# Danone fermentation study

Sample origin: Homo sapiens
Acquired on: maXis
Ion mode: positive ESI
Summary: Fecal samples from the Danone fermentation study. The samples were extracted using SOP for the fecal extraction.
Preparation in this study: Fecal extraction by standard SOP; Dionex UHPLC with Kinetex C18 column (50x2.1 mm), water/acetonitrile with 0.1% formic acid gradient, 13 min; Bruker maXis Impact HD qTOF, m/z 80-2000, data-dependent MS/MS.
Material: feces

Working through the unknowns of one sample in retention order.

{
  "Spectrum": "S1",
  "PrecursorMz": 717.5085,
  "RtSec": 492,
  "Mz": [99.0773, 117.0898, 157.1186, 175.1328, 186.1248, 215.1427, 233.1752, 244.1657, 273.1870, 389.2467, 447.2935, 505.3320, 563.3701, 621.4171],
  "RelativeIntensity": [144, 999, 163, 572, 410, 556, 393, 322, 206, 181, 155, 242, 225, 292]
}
Formula: undetermined. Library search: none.

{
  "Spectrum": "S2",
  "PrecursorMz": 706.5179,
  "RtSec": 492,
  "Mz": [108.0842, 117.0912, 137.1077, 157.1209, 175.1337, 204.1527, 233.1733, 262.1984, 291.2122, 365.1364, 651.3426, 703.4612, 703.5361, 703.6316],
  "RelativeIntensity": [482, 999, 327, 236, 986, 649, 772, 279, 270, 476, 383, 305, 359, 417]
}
Low-mass fragments fit 137.1077 C8H13N2+, 117.0912 C6H13O2+. Formula: undetermined. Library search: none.

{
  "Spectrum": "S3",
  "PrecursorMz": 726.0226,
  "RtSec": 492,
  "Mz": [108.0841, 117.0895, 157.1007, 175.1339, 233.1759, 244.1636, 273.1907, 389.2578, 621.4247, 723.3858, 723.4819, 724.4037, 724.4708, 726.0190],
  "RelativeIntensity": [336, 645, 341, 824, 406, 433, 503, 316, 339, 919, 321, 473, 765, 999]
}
Low-mass fragments fit 157.1007 C12H13+. Formula: undetermined. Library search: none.

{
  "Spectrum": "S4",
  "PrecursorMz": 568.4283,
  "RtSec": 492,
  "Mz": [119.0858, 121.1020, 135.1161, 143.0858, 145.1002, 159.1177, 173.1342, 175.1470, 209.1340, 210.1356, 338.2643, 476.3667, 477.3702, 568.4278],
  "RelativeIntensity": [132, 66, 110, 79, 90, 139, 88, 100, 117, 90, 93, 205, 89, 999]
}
Low-mass fragments fit 145.1002 C11H13+, 143.0858 C11H11+, 135.1161 C10H15+, 119.0858 C9H11+. Formula: undetermined. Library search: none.

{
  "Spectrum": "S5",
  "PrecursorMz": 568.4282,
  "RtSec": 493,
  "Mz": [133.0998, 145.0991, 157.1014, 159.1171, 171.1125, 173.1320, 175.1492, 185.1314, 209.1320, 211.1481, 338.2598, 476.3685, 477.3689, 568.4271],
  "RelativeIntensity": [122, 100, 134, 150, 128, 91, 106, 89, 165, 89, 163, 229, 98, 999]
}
Low-mass fragments fit 173.1320 C13H17+, 159.1171 C12H15+, 157.1014 C12H13+. Formula: undetermined. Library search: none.

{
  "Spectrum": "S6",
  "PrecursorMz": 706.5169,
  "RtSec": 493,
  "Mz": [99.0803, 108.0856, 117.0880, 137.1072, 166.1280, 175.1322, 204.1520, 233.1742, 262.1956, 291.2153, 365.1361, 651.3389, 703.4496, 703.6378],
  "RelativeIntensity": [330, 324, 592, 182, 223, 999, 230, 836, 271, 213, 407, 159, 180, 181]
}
Low-mass fragments fit 137.1072 C8H13N2+. Formula: undetermined. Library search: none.

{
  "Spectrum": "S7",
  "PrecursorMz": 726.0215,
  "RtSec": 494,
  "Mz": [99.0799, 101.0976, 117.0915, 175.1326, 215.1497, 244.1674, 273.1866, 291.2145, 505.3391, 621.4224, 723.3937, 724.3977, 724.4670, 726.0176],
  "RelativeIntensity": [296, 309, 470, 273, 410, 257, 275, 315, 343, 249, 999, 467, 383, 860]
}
Low-mass fragments fit 117.0915 C6H13O2+. Formula: undetermined. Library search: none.

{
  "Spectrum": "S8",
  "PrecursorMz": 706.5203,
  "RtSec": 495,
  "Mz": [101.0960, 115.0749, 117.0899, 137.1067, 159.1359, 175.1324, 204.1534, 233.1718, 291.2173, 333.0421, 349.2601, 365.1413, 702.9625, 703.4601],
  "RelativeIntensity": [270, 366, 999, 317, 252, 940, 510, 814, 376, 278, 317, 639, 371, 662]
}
Low-mass fragments fit 137.1067 C8H13N2+. Formula: undetermined. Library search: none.

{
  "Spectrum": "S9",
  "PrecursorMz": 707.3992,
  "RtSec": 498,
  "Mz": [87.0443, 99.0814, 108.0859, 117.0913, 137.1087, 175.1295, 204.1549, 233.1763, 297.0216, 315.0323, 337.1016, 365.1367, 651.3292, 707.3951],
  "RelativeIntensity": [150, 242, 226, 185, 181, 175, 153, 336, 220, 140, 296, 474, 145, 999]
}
Low-mass fragments fit 117.0913 C6H13O2+, 87.0443 C4H7O2+. Formula: undetermined. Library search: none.

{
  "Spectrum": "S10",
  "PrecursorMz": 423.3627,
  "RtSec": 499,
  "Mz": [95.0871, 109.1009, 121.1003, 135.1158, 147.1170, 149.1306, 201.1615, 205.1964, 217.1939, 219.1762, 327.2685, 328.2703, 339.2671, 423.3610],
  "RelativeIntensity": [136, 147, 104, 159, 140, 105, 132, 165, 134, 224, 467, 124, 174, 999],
  "assignment": ["", "C8H13+", "C9H13+", "C10H15+", "C11H15+", "", "", "", "C16H25+", "", "C23H35O+ (loss of C7H12)", "", "C24H35O+ (loss of C6H12)", "C30H47O+ (precursor)"]
}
Likely formula C30H46O ([M+H]+, ion C30H47O+).

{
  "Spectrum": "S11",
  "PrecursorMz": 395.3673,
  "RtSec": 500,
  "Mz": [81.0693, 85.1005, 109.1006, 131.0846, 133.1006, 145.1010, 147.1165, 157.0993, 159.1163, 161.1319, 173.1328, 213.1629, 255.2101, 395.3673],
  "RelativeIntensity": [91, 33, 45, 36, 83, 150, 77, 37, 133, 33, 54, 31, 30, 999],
  "assignment": ["C6H9+", "C6H13+", "C8H13+", "C10H11+", "C10H13+", "C11H13+", "C11H15+", "", "C12H15+", "C12H17+", "C13H17+", "C16H21+", "C19H27+", "C29H47+ (precursor)"]
}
Tentative composition C29H47+.
Candidates, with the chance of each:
Ikshusterol, CCC(CCC(C)C1CCC2C3C(O)C=C4CC(O)CCC4(C)C3CCC12C)C(C)C as [M+H-2H2O]+, p=19%
Stigmast-4-ene-3,6-diol, CCC(CCC(C)C1CCC2C3CC(O)C4=CC(O)CCC4(C)C3CCC12C)C(C)C as [M+H-2H2O]+, p=4%
CCC(CCC(C)C1CCC2C3C=CC4=CC=CCC4(C)C3CCC12C)C(C)C as [M+H]+, p=4%
none of these, p=73%

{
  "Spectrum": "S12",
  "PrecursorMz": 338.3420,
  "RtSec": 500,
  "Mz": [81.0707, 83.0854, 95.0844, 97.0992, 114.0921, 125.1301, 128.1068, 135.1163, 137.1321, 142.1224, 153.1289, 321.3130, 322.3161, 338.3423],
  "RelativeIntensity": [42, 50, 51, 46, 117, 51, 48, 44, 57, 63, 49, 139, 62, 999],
  "assignment": ["C6H9+", "C6H11+", "C7H11+", "", "C6H12NO+", "", "C7H14NO+", "C10H15+", "C10H17+", "C8H16NO+", "", "C22H41O+ (loss of NH3)", "", "C22H44NO+ (precursor)"]
}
Likely the lipid FA 22:1 amide (C22H43NO, [M+H]+).

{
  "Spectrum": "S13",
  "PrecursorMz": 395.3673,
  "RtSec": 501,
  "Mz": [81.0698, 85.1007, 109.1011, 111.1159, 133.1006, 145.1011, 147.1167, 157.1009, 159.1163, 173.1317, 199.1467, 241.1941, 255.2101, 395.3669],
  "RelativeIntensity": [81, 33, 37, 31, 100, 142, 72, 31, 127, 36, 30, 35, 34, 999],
  "assignment": ["C6H9+", "C6H13+", "C8H13+", "C8H15+", "C10H13+", "C11H13+", "C11H15+", "C12H13+", "C12H15+", "C13H17+", "C15H19+", "C18H25+", "C19H27+", "C29H47+ (precursor)"]
}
Tentative composition C29H47+. Likely class: Steroids and steroid derivatives.
Candidates, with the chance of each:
Ikshusterol, CCC(CCC(C)C1CCC2C3C(O)C=C4CC(O)CCC4(C)C3CCC12C)C(C)C as [M+H-2H2O]+, p=19%
Stigmast-4-ene-3,6-diol, CCC(CCC(C)C1CCC2C3CC(O)C4=CC(O)CCC4(C)C3CCC12C)C(C)C as [M+H-2H2O]+, p=4%
CCC(CCC(C)C1CCC2C3C=CC4=CC=CCC4(C)C3CCC12C)C(C)C as [M+H]+, p=4%
none of these, p=73%

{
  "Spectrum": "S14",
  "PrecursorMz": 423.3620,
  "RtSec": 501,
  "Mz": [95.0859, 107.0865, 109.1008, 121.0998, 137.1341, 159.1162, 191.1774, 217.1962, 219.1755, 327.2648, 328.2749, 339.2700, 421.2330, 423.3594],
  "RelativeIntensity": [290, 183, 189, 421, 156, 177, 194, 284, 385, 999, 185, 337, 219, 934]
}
The ion is C30H47O+. A better scan would help confirm this.

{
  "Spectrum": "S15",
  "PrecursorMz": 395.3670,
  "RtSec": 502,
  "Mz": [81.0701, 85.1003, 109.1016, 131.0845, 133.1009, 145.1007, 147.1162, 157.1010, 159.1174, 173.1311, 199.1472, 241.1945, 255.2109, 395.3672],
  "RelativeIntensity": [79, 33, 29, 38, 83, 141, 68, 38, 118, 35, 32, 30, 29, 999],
  "assignment": ["C6H9+", "C6H13+", "C8H13+", "C10H11+", "C10H13+", "C11H13+", "C11H15+", "C12H13+", "C12H15+", "C13H17+", "C15H19+", "C18H25+", "C19H27+", "C29H47+ (precursor)"]
}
Tentative composition C29H47+.
Candidates, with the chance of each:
Ikshusterol, CCC(CCC(C)C1CCC2C3C(O)C=C4CC(O)CCC4(C)C3CCC12C)C(C)C as [M+H-2H2O]+, p=19%
Stigmast-4-ene-3,6-diol, CCC(CCC(C)C1CCC2C3CC(O)C4=CC(O)CCC4(C)C3CCC12C)C(C)C as [M+H-2H2O]+, p=4%
CCC(CCC(C)C1CCC2C3C=CC4=CC=CCC4(C)C3CCC12C)C(C)C as [M+H]+, p=4%
none of these, p=73%

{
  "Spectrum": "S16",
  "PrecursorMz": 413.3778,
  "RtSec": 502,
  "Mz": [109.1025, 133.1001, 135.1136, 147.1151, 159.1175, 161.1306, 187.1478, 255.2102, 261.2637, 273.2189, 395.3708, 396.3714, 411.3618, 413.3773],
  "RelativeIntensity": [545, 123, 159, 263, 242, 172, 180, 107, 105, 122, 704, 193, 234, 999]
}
Tentative composition C29H49O+.

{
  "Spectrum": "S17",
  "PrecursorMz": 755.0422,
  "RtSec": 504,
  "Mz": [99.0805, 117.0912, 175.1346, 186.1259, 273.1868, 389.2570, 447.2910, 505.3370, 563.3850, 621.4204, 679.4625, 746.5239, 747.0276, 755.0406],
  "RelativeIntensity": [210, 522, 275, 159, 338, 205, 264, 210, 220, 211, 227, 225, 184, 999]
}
Low-mass fragments fit 117.0912 C6H13O2+. Formula: undetermined. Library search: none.

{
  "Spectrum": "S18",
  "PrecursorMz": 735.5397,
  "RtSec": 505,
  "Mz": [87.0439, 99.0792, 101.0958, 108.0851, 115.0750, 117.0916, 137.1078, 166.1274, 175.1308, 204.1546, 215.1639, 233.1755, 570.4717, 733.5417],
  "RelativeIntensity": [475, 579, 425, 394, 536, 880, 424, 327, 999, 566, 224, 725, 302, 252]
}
Low-mass fragments fit 137.1078 C8H13N2+, 117.0916 C6H13O2+, 87.0439 C4H7O2+. Formula: undetermined. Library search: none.

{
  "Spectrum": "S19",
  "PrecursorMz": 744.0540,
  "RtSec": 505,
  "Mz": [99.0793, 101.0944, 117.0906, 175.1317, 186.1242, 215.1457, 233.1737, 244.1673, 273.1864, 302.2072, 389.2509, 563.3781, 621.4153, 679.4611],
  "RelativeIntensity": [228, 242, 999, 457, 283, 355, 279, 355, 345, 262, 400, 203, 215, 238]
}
Formula: undetermined. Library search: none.

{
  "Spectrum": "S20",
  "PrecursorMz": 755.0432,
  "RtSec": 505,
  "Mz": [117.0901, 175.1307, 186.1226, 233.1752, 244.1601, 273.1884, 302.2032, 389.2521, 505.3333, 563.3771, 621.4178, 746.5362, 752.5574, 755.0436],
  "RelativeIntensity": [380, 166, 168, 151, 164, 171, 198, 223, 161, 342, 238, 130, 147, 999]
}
Formula: undetermined. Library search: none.

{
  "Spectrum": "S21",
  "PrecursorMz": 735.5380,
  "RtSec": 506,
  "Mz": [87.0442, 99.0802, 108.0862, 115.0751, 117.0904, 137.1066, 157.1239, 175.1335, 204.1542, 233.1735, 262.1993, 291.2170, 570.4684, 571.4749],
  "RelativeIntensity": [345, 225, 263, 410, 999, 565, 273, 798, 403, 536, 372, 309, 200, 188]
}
Low-mass fragments fit 137.1066 C8H13N2+, 87.0442 C4H7O2+. Formula: undetermined. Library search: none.

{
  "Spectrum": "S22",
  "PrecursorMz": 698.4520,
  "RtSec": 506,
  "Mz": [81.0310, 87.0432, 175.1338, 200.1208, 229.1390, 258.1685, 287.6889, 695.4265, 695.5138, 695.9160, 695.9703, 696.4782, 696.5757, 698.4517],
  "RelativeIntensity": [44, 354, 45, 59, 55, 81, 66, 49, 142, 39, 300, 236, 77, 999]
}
Low-mass fragments fit 87.0432 C4H7O2+. Formula: undetermined. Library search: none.

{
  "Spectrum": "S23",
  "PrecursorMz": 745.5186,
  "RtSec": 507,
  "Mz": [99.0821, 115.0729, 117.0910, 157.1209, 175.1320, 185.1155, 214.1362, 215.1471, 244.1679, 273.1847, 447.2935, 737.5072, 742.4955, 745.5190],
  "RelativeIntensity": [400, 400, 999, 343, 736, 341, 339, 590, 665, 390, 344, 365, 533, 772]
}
Low-mass fragments fit 117.0910 C6H13O2+. Formula: undetermined. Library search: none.

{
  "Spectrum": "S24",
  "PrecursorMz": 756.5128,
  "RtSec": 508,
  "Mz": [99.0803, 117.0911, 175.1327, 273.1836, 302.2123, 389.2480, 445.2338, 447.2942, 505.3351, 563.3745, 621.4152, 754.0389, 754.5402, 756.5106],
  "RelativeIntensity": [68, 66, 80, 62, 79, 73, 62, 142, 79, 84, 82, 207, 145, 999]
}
Tentative composition C41H75NO9P+. A better scan would help confirm this.

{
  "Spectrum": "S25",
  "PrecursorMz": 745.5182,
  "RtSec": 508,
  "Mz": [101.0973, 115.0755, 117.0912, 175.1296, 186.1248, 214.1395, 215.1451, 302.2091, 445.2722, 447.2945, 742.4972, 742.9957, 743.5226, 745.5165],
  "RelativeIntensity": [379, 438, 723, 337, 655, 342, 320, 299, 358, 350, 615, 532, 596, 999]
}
Low-mass fragments fit 117.0912 C6H13O2+, 115.0755 C6H11O2+. Formula: undetermined. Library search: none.

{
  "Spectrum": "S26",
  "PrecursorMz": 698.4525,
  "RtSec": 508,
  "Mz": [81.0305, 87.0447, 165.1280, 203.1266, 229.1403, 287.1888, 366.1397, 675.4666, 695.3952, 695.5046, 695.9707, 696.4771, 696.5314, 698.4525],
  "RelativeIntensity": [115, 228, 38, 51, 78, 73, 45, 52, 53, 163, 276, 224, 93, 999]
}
Low-mass fragments fit 165.1280 C11H17O+, 87.0447 C4H7O2+. Formula: undetermined. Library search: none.

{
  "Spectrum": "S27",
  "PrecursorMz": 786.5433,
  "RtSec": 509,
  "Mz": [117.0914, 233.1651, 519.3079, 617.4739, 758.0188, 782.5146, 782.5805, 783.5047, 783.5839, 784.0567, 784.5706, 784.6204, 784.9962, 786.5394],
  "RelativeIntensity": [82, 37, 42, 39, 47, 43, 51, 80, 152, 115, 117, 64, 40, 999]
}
Tentative composition C46H77NO7P+. A better scan would help confirm this.

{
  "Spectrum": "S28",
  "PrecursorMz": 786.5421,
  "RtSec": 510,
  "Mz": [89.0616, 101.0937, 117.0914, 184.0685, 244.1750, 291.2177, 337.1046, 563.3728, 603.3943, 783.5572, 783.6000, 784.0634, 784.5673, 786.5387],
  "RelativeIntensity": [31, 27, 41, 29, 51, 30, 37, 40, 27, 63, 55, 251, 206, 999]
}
Tentative composition C46H77NO7P+. A better scan would help confirm this.

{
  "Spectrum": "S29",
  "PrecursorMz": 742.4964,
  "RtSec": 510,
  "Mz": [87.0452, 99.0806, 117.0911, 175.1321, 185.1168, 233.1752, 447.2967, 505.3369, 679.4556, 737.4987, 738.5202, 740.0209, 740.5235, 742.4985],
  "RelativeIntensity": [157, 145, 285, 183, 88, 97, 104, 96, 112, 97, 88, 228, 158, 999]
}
Low-mass fragments fit 117.0911 C6H13O2+, 99.0806 C6H11O+. Formula: undetermined. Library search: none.
